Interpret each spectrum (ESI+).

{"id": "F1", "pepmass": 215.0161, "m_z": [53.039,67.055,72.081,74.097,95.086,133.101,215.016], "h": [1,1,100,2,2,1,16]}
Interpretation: Best ion formula, uncertain: C6H8NaO7+. Another ion of the same compound would help confirm this. Some main peaks are unassigned, so the spectrum may be mixed. tR 88 s.

{"id": "F2", "pepmass": 204.0630, "m_z": [57.034,60.045,60.082,85.029,144.102,145.049,204.063], "h": [1,4,14,100,3,12,5], "label": ["","C2H6NO+","","C4H5O2+","","","precursor"]}
Interpretation: Best ion formula, uncertain: C9H11NNaO3+. Another ion of the same compound would help confirm this. Estimated probability 0.82. tR 88 s.

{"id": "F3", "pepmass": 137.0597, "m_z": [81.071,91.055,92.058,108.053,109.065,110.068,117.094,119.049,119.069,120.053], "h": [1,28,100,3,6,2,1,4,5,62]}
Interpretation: C8H9O2+; most likely C8H8O2 as [M+H]+. No structure assigned. Some main peaks are unassigned, so the spectrum may be mixed. tR 89 s.

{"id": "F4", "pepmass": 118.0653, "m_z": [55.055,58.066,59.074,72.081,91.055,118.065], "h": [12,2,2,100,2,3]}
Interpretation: The ion is C8H8N+. Some main peaks are unassigned, so the spectrum may be mixed. tR 89 s.

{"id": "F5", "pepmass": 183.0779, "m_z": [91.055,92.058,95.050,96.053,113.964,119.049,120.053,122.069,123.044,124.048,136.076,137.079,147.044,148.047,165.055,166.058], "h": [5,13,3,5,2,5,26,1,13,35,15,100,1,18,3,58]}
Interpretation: The ion is C11H12NaO+. Another ion of the same compound would help confirm this. Some main peaks are unassigned, so the spectrum may be mixed. tR 89 s.

{"id": "F6", "pepmass": 169.0356, "m_z": [55.030,57.034,67.055,70.041,79.055,81.071,91.055,95.086,96.020,98.035,99.019,109.065,109.101,123.081,126.030,128.019,141.041,144.040,146.029,151.075,152.009,169.036], "h": [2,2,3,3,1,4,1,2,1,5,1,2,1,2,15,3,26,1,2,1,7,100], "label": ["C2H3N2+","C3H5O+","","","","","","","C3H2N3O+ loss of C2H3NO2","C3H4N3O+ loss of C2HNO2","C3H3N2O2+ loss of C2H2N2O","","","","C4H4N3O2+ loss of HNCO","","C4H5N4O2+ loss of CO","","","","","precursor"]}
Interpretation: Likely Uric acid, O=c1[nH]c(=O)c2[nH]c(O)nc2[nH]1 (C5H4N4O3, [M+H]+). Likely class: Imidazopyrimidines. Estimated probability 0.84. tR 91 s.
Candidates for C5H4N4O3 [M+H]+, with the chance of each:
84% Uric acid, O=c1[nH]c(=O)c2[nH]c(O)nc2[nH]1
4% 2,4-dihydro-1H-pyrazolo[4,3-d]pyrimidine-3,5,7-trione, O=c1[nH]c(=O)c2[nH][nH]c(=O)c2[nH]1
12% none of these

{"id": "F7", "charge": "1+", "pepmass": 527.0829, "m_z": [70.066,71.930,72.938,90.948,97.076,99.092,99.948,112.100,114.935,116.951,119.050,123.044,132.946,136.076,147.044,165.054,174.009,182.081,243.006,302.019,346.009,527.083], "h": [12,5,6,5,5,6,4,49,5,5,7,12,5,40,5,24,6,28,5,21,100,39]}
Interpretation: Fragments with one fitting formula: 123.044 C7H7O2+, 99.092 C5H11N2+, 70.066 C4H8N+. tR 91 s.

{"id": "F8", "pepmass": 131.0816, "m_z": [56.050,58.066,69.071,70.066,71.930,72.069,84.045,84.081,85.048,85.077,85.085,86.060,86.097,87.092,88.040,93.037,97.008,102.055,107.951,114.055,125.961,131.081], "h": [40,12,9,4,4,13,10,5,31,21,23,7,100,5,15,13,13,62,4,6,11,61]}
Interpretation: C5H11N2O2+; most likely C5H10N2O2 as [M+H]+. No structure assigned. tR 91 s.

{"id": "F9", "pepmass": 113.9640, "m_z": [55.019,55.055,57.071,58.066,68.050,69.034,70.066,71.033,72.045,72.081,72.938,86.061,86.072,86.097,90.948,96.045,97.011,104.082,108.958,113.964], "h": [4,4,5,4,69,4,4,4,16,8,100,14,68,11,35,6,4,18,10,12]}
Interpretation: Reads as iron adduct ion (FeC2H4NO+). Estimated probability 0.97. tR 92 s.

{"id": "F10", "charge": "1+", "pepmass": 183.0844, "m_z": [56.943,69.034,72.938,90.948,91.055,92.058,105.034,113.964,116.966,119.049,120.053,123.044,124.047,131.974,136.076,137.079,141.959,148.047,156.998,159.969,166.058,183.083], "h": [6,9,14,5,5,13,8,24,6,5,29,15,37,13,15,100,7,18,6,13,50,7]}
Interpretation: The ion is C9H12NO3+. What was isolated is the M+1 isotope of that ion. tR 95 s.

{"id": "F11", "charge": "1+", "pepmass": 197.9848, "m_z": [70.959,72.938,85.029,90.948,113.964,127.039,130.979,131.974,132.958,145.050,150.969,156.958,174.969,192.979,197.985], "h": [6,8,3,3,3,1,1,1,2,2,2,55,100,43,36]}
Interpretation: Likely inorganic or metal-containing ion. Estimated probability 0.80. tR 96 s.

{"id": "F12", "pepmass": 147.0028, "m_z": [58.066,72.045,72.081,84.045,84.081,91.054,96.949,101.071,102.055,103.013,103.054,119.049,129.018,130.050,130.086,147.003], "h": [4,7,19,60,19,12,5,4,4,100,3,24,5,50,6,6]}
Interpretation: Precursor loses CO2 to 103.013. tR 96 s.

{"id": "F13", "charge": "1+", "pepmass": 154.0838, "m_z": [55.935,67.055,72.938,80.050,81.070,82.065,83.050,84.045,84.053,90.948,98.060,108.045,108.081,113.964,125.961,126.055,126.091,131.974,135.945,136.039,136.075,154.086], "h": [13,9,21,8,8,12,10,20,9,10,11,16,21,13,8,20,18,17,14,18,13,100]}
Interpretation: The ion is C6H13NNaO2+. Another ion of the same compound would help confirm this. tR 97 s.

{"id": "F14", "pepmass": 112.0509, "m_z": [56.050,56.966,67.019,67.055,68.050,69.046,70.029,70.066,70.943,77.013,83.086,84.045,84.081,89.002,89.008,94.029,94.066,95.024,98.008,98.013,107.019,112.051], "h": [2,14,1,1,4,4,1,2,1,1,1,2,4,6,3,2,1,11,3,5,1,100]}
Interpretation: C4H6N3O+; most likely C4H5N3O as [M+H]+. No structure assigned. tR 99 s.

{"id": "F15", "pepmass": 233.1130, "m_z": [56.050,58.066,61.041,67.055,79.055,81.071,84.045,91.055,93.070,104.071,107.086,121.101,124.075,130.050,142.086,163.018,170.081,205.040,209.937,215.103,216.086,233.113], "h": [5,98,2,3,3,2,79,2,3,100,2,3,3,30,5,3,36,3,3,3,22,33], "label": ["C3H6N+","C3H8N+","","","","","C4H6NO+","","","C4H10NO2+","","","","C5H8NO3+","C7H12NO2+ loss of C2H5NO3","","C8H12NO3+ loss of CH5NO2","","","","","precursor"]}
Interpretation: Likely gamma-Glutamyl-2-aminobutyric acid, CCC(NC(=O)CCC(N)C(=O)O)C(=O)O (C9H16N2O5, [M+H]+). Estimated probability 0.82. tR 101 s.
Candidates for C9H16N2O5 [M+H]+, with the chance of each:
82% gamma-Glutamyl-2-aminobutyric acid, CCC(NC(=O)CCC(N)C(=O)O)C(=O)O
18% none of these

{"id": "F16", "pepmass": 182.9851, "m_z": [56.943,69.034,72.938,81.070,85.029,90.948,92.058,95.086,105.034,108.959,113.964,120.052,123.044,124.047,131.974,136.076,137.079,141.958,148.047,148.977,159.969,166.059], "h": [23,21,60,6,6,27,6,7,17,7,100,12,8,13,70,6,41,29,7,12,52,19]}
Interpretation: Likely inorganic or metal-containing ion. This scan alone may not settle the call. Estimated probability 0.78. tR 102 s.

{"id": "F17", "charge": "1+", "pepmass": 171.1491, "m_z": [55.055,67.055,69.071,72.045,79.055,81.070,83.050,83.086,89.071,93.070,97.008,97.065,97.101,99.044,107.086,111.044,116.966,125.060,135.117,148.018,148.977,171.149], "h": [18,4,9,60,5,5,4,26,75,4,5,5,5,4,8,6,4,5,4,8,9,100], "label": ["C4H7+","C5H7+","C5H9+","C3H6NO+ loss of C6H13N","C6H7+ loss of C3H12N2O","C6H9+ loss of C3H10N2O","C5H7O+ loss of C4H12N2","C6H11+ loss of C3H8N2O","C3H9N2O+ loss of C6H10","C7H9+ loss of C2H10N2O","","C6H9O+ loss of C3H10N2","C7H13+ loss of C2H6N2O","","C8H11+ loss of CH8N2O","","","","","","","precursor"]}
Interpretation: C9H19N2O+; most likely C9H18N2O as [M+H]+. No structure assigned. Estimated probability 0.89. tR 102 s.
Candidates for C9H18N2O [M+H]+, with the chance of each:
48% 3-Cyclohexyl-1,1-dimethylurea, CN(C)C(=O)NC1CCCCC1
52% none of these

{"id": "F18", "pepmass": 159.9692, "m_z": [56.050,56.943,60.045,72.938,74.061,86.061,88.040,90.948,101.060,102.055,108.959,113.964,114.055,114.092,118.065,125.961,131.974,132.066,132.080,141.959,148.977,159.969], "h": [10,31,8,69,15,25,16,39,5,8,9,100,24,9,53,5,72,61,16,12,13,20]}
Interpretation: Likely inorganic or metal-containing ion. Estimated probability 0.80. tR 104 s.

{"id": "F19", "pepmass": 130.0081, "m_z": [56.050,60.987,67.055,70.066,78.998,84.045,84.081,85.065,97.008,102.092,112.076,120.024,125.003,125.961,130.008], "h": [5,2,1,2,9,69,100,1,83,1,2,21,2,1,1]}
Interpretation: Reads as aluminium adduct ion (AlC3H5NO3+). Estimated probability 0.52. tR 104 s.

{"id": "F20", "charge": "1+", "pepmass": 136.0758, "m_z": [55.935,71.930,72.938,89.941,90.948,91.055,96.910,97.008,107.951,108.958,109.011,109.065,118.065,119.050,123.946,125.961,136.076], "h": [50,5,32,8,19,100,5,5,6,7,6,7,12,32,10,16,63], "label": ["","","","","","C7H7+ loss of CH3NO","","","","","","C7H9O+ loss of HCN","C8H8N+ loss of H2O","C8H7O+ loss of NH3","","","precursor"]}
Interpretation: The ion is C8H10NO+. This scan alone may not settle the call. Estimated probability 0.98. tR 105 s.

{"id": "F21", "charge": "1+", "pepmass": 152.0707, "m_z": [53.940,56.050,78.998,92.050,92.901,93.034,97.008,106.049,106.992,107.049,107.960,110.060,111.044,124.076,124.085,125.003,129.020,133.950,134.060,135.028,147.031,152.071], "h": [2,2,2,2,2,2,17,3,3,5,2,88,3,3,1,13,5,2,4,1,2,100], "label": ["","","","","","","","","","C7H7O+ loss of CH3NO","","C6H8NO+ loss of C2H2O","","","","","","","C8H8NO+ loss of H2O","","","precursor"]}
Interpretation: [M+H]+ of C8H9NO2; probably Acetaminophen, CC(=O)Nc1ccc(O)cc1 or a near isomer. Estimated probability 0.71. tR 106 s.
Candidates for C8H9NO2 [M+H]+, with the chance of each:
41% Acetaminophen, CC(=O)Nc1ccc(O)cc1
59% none of these

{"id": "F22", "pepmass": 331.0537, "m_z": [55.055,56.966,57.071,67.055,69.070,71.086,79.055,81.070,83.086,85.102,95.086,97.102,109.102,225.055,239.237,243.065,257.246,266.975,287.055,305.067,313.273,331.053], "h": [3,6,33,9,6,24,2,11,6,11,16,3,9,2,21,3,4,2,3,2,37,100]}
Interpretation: Fragments with one fitting formula: 109.102 C8H13+, 97.102 C7H13+, 95.086 C7H11+, 85.102 C6H13+, 83.086 C6H11+, 81.070 C6H9+, 79.055 C6H7+, 71.086 C5H11+, 69.070 C5H9+, 67.055 C5H7+. tR 107 s.

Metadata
Species: Homo sapiens
Study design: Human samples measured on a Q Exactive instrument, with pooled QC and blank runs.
Method: Q Exactive
Study: data grenoble-08-06-2020-blabla
